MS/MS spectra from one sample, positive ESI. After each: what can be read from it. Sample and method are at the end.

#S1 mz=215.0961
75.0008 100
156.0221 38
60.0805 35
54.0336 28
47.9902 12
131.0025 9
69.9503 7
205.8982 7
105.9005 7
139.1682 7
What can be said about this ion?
Likely formula C8H14N4OS ([M+H]+, ion C8H15N4OS+). Confidence 0.82. RT 359 s. Energy setting: 35.
Peaks:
  54.0336: C3H4N+
  60.0805: C3H10N+
  156.0221: C5H6N3OS+ loss of C3H9N

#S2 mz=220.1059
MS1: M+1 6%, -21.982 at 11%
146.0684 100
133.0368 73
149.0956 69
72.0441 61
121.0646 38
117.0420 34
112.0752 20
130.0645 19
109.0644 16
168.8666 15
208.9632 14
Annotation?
Fragments with one fitting formula: 149.0956 C10H13O+, 130.0645 C9H8N+, 121.0646 C8H9O+, 112.0752 C6H10NO+, 109.0644 C7H9O+, 72.0441 C3H6NO+. Possible markers: 130.0645 (indole methylene). RT 501 s. Energy setting: 35.

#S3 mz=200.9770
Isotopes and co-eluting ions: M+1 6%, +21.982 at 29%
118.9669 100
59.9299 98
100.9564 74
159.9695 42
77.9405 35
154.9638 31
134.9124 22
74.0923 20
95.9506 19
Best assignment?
Likely inorganic or metal-containing ion. Confidence 0.65. RT 515 s. Energy setting: 35.

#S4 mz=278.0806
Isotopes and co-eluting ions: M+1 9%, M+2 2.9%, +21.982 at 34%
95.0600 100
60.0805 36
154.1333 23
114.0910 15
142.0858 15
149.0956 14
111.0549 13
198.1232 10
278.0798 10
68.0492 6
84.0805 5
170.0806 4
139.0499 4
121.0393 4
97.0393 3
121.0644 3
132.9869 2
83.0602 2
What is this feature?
Likely formula C9H16N3O5S ([M]+, ion C9H16N3O5S+). Class: Carboxylic acids and derivatives. Confidence 0.90. RT 505 s. Energy setting: 35.
Chance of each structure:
  C[N+](C)(C)C(Cc1cnc(S(=O)(=O)O)[nH]1)C(=O)[O-] as [M]+ (0.15)
  C[N+](C)(C)C(Cc1cn(S(=O)(=O)O)cn1)C(=O)O as [M]+ (in silico) (0.09)
  something else (0.76)
Peaks:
  60.0805: C3H10N+
  68.0492: C4H6N+
  84.0805: C5H10N+
  95.0600: C5H7N2+
  111.0549: C5H7N2O+
  114.0910: C6H12NO+
  142.0858: C7H12NO2+
  154.1333: C8H16N3+
  170.0806: C8H12NO3+
  198.1232: C9H16N3O2+ loss of SO3
  278.0798: C9H16N3O5S+ precursor

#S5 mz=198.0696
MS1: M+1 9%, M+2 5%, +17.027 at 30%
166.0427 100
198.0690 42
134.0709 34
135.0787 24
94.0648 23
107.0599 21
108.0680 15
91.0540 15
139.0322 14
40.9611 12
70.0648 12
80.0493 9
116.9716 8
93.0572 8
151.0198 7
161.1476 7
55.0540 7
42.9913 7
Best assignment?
Neutral losses: CH4O to 166.0427. Tentative formulas, best first: C8H12N3OS+ 0.87. Top candidate: [M+H]+ of C8H11N3OS. If C8H12N3OS+: peaks explained: 166.0427 C7H8N3S+, 139.0322 C6H7N2S+, 134.0709 C7H8N3+, 107.0599 C6H7N2+, 94.0648 C6H8N+, 91.0540 C7H7+, 80.0493 C5H6N+, 70.0648 C4H8N+, 55.0540 C4H7+. RT 420 s. Energy setting: 35.

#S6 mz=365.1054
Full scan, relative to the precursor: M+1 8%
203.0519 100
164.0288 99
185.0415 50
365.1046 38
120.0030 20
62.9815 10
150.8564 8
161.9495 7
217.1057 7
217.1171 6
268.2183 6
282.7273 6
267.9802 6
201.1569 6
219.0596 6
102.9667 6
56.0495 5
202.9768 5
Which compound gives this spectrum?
Ion formula probably C12H22NaO11+. Confidence 0.71. RT 495 s. Energy setting: 35.
Peaks:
  185.0415: C6H10NaO5+
  203.0519: C6H12NaO6+
  217.1057: C10H17O5+
  365.1046: C12H22NaO11+ precursor

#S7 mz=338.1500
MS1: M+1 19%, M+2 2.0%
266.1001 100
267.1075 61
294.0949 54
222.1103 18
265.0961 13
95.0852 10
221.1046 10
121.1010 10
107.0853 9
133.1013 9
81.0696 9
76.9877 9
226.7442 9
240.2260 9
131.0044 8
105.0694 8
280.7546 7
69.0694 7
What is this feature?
Ion formula C19H20N3O3+; adduct and structure open. Some main peaks are unassigned, so the spectrum may be mixed. RT 342 s. Energy setting: 35.

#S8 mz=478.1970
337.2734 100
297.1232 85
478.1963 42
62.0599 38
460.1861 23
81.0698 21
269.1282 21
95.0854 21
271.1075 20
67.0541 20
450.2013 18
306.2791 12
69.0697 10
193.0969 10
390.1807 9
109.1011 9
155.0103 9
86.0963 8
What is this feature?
Ion formula probably C26H28N3O6+. This spectrum alone may not be enough to confirm it. Confidence 0.68. The spectrum may be mixed. RT 339 s. Energy setting: 35.
Peaks:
  62.0599: C2H8NO+
  67.0541: C5H7+
  69.0697: C5H9+
  81.0698: C6H9+
  86.0963: C5H12N+
  95.0854: C7H11+
  109.1011: C8H13+
  193.0969: C10H13N2O2+
  269.1282: C16H17N2O2+
  271.1075: C15H15N2O3+
  297.1232: C17H17N2O3+
  390.1807: C23H24N3O3+ loss of C3H4O3
  450.2013: C25H28N3O5+ loss of CO
  460.1861: C26H26N3O5+ loss of H2O
  478.1963: C26H28N3O6+ precursor

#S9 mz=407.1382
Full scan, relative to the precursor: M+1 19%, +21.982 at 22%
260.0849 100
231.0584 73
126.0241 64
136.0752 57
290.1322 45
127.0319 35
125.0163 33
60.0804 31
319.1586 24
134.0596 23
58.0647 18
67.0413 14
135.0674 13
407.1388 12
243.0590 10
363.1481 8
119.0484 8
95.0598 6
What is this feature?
Tentative formulas, best first: C18H23N4O5S+ 0.68. Top candidate: [M+H]+ of C18H22N4O5S. If C18H23N4O5S+: main product ions: 363.1481 C17H23N4O3S+, 319.1586 C16H23N4OS+, 260.0849 C13H14N3OS+, 231.0584 C12H11N2OS+, 136.0752 C8H10NO+, 134.0596 C8H8NO+, 127.0319 C5H7N2S+, 125.0163 C5H5N2S+, 119.0484 C8H7O+, 95.0598 C5H7N2+, 60.0804 C3H10N+, 58.0647 C3H8N+. RT 406 s. Energy setting: 35.

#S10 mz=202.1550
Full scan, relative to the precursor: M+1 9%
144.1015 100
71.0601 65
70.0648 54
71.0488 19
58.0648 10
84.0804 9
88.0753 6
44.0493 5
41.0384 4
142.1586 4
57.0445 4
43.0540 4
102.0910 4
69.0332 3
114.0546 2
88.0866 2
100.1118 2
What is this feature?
Likely formula C9H19N3O2 ([M+H]+, ion C9H20N3O2+). Confidence 0.82. RT 395 s. Energy setting: 35.
Peaks:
  41.0384: C3H5+
  44.0493: C2H6N+
  58.0648: C3H8N+
  70.0648: C4H8N+
  71.0488: C4H7O+
  71.0601: C3H7N2+
  84.0804: C5H10N+
  88.0753: C4H10NO+
  144.1015: C7H14NO2+ loss of C2H6N2

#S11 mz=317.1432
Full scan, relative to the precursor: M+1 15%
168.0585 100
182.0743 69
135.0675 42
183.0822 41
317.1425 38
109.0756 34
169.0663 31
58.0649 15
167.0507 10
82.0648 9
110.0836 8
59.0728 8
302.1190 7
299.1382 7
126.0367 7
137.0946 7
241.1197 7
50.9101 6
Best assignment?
Tentative formulas, best first: C16H21N4OS+ 0.55. Top candidate: [M+H]+ of C16H20N4OS. If C16H21N4OS+: assigned ions: 182.0743 C8H12N3S+, 168.0585 C7H10N3S+, 126.0367 C6H8NS+, 109.0756 C6H9N2+, 82.0648 C5H8N+, 58.0649 C3H8N+. RT 342 s. Energy setting: 35.

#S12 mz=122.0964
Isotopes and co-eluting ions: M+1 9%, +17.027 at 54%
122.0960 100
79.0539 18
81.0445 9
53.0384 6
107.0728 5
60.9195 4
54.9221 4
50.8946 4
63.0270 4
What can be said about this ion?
Likely formula C8H11N ([M+H]+, ion C8H12N+). Confidence 0.70. RT 366 s. Energy setting: 35.
Chance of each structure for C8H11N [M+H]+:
  2,4,6-Trimethylpyridine, Cc1cc(C)nc(C)c1 (0.41)
  2,5-Xylidine, Cc1ccc(C)c(N)c1 (0.08)
  3,5-Xylidine, Cc1cc(C)cc(N)c1 (0.08)
  something else (0.43)
Peaks:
  53.0384: C4H5+ loss of C4H7N
  79.0539: C6H7+ loss of C2H5N
  107.0728: C7H9N+•
  122.0960: C8H12N+ precursor

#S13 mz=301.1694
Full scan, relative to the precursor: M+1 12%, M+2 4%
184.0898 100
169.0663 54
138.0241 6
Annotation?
Tentative formulas, best first: C13H25N4O2S+ 0.90. Top candidate: [M+H]+ of C13H24N4O2S. RT 400 s. Energy setting: 35.

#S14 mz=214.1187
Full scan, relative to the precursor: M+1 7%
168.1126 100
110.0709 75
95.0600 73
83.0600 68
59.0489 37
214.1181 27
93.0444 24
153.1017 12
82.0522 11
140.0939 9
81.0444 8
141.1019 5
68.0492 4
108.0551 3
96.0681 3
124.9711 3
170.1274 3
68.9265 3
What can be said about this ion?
[M+H]+ of C9H15N3O3; a weak lead is 2-(2-hydroxypropylamino)-3-(1H-imidazol-5-yl)propanoic acid, CC(O)CNC(Cc1cnc[nH]1)C(=O)O or something close to it. Confidence 0.60. RT 537 s. Energy setting: 35.
Peaks:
  59.0489: C3H7O+
  68.0492: C4H6N+
  81.0444: C4H5N2+
  83.0600: C4H7N2+
  93.0444: C5H5N2+
  95.0600: C5H7N2+
  110.0709: C5H8N3+
  141.1019: C7H13N2O+ loss of C2H3NO2
  153.1017: C8H13N2O+ loss of CH3NO2
  168.1126: C8H14N3O+ loss of CH2O2
  214.1181: C9H16N3O3+ precursor

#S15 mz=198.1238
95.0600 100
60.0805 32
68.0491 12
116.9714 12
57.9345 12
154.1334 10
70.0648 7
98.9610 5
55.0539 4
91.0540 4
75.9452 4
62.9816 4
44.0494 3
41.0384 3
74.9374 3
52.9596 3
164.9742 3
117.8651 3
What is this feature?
[M+H]+ of C9H15N3O2, probably Hercynine, C[N+](C)(C)C(Cc1cnc[nH]1)C(=O)[O-]. Confidence 0.76. The spectrum may be mixed. RT 531 s. Energy setting: 35.
Chance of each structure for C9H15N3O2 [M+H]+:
  Hercynine, C[N+](C)(C)C(Cc1cnc[nH]1)C(=O)[O-] (0.76)
  something else (0.24)
Peaks:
  55.0539: C4H7+
  60.0805: C3H10N+ protonated trimethylamine
  68.0491: C4H6N+
  70.0648: C4H8N+
  95.0600: C5H7N2+
  154.1334: C8H16N3+ loss of CO2

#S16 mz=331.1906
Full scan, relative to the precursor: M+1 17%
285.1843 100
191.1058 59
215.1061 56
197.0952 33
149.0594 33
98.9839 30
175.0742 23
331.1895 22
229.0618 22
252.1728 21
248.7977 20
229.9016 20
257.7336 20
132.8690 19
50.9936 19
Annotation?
[M+H]+ of C20H26O4; a weak lead is Carnosol, CC(C)c1cc2c(c(O)c1O)C13CCCC(C)(C)C1CC2OC3=O or something close to it. Confidence 0.56. RT 354 s. Energy setting: 35.
Chance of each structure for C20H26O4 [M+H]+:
  Carnosol, CC(C)c1cc2c(c(O)c1O)C13CCCC(C)(C)C1CC2OC3=O (0.34)
  CC(C)c1cc(O)c2c(c1O)C1CC3C(C)(C)CCCC23C(=O)O1 (0.08)
  something else (0.58)
Peaks:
  149.0594: C9H9O2+
  175.0742: C11H11O2+
  191.1058: C12H15O2+
  197.0952: C14H13O+
  215.1061: C14H15O2+
  285.1843: C19H25O2+ loss of CH2O2
  331.1895: C20H27O4+ precursor

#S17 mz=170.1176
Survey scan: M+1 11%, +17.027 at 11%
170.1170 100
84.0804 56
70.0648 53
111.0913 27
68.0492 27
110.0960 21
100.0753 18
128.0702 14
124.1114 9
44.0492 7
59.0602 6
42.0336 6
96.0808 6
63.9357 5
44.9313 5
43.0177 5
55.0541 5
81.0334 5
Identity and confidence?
Likely formula C9H15NO2 ([M+H]+, ion C9H16NO2+). Confidence 0.75. RT 386 s. Energy setting: 35.
Peaks:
  42.0336: C2H4N+
  43.0177: C2H3O+
  44.0492: C2H6N+
  55.0541: C4H7+
  68.0492: C4H6N+
  70.0648: C4H8N+
  81.0334: C5H5O+ loss of C4H11NO
  84.0804: C5H10N+ loss of C4H6O2
  96.0808: C6H10N+ loss of C3H6O2
  100.0753: C5H10NO+ loss of C4H6O
  110.0960: C7H12N+ loss of C2H4O2
  124.1114: C8H14N+ loss of CH2O2
  128.0702: C6H10NO2+ loss of C3H6
  170.1170: C9H16NO2+ precursor

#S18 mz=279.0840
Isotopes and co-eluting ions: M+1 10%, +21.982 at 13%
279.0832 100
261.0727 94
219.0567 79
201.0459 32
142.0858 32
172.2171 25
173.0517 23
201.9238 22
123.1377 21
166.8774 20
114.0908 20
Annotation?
Neutral losses: H2O to 261.0727. Fragments with one fitting formula: 142.0858 C7H12NO2+, 114.0908 C6H12NO+. RT 395 s. Energy setting: 35.

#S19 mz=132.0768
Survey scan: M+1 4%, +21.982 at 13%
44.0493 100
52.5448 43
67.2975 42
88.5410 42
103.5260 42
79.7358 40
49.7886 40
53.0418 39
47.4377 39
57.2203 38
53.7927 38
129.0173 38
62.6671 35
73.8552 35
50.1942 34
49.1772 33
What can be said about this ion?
Ion formula C4H10N3O2+; adduct and structure open. Some main peaks are unassigned, so the spectrum may be mixed. RT 482 s. Energy setting: 35.

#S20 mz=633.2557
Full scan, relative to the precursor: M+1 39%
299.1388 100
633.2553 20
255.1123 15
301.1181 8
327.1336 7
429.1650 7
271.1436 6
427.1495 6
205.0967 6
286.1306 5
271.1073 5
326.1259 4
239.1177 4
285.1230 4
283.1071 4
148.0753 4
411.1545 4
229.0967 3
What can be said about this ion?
Ion formula probably C33H37N4O9+. Confidence 0.66. RT 367 s. Energy setting: 35.
Peaks:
  205.0967: C11H13N2O2+
  239.1177: C15H15N2O+
  255.1123: C15H15N2O2+
  271.1073: C15H15N2O3+
  271.1436: C16H19N2O2+
  285.1230: C16H17N2O3+
  299.1388: C17H19N2O3+
  301.1181: C16H17N2O4+
  327.1336: C18H19N2O4+
  427.1495: C22H23N2O7+
  429.1650: C22H25N2O7+
  633.2553: C33H37N4O9+ precursor

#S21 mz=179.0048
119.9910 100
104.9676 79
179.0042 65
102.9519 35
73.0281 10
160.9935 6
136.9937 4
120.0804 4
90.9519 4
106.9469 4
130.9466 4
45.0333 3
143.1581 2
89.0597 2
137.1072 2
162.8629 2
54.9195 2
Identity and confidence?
Likely inorganic or metal-containing ion. Confidence 0.80. RT 405 s. Energy setting: 35.

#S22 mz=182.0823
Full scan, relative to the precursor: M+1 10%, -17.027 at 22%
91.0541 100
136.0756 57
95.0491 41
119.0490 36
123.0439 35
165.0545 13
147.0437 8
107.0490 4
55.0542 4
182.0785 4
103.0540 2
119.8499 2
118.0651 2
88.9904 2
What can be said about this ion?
Neutral losses: NH3 to 165.0545, CH2O2 to 136.0756. Fragments with one fitting formula: 136.0756 C8H10NO+, 123.0439 C7H7O2+, 95.0491 C6H7O+, 91.0541 C7H7+. Possible markers: 136.0756 (tyrosine immonium), 91.0541 (benzyl or tropylium). RT 436 s. Energy setting: 35.

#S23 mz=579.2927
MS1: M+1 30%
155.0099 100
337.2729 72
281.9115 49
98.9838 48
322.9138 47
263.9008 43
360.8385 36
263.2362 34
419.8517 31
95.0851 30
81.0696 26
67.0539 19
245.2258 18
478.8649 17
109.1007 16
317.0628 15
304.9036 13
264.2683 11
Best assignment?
Ion formula probably C27H48O11P+. Confidence 0.81. RT 371 s. Energy setting: 35.
Peaks:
  67.0539: C5H7+
  81.0696: C6H9+
  95.0851: C7H11+
  98.9838: H4O4P+
  109.1007: C8H13+
  155.0099: C3H8O5P+
  245.2258: C18H29+
  263.2362: C18H31O+
  317.0628: C9H18O10P+
  337.2729: C21H37O3+

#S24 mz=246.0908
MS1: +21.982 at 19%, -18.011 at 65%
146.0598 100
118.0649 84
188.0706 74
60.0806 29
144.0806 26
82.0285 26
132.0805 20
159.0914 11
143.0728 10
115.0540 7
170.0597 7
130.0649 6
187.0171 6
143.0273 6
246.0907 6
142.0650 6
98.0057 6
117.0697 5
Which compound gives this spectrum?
Ion formula C9H16N3O3S+; adduct and structure open. A better scan would help confirm this. Confidence 0.97. RT 393 s. Energy setting: 35.
Chance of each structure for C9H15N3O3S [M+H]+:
  C[N+](C)(C)C(CC1NC(=S)NC1=O)C(=O)[O-] (in silico) (0.07)
  C[N+](C)(C)C(C(=O)[O-])C(O)c1c[nH]c(=S)[nH]1 (0.05)
  something else (0.88)
Peaks:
  60.0806: C3H10N+
  82.0285: C4H4NO+
  98.0057: C4H4NS+
  118.0649: C8H8N+
  130.0649: C9H8N+
  132.0805: C9H10N+
  143.0273: C5H7N2OS+
  146.0598: C9H8NO+
  170.0597: C3H12N3O3S+ loss of C6H4
  187.0171: C6H7N2O3S+ loss of C3H9N
  246.0907: C9H16N3O3S+ precursor

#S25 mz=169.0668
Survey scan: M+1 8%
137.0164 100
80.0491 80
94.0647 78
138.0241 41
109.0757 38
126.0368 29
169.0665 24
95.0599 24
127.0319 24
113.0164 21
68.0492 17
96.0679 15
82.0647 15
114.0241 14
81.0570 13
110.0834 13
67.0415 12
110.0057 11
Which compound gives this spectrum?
Neutral losses: CH5N to 138.0241. Fragments with one fitting formula: 109.0757 C6H9N2+, 95.0599 C5H7N2+, 94.0647 C6H8N+. RT 398 s. Energy setting: 35.

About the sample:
Organism or sample type: Homo sapiens
Mass spectrometer: Thermo Orbitrap Fusion Lumos Tribrid
Sample: material: bone marrow serum; method: HILIC positive; treatment: CD19 CAR T cell therapy; time: day 28 after CAR T infusion; clinical group: leukemia, short-term responder to CD19 CAR T therapy; outcome: Short term responders
Study: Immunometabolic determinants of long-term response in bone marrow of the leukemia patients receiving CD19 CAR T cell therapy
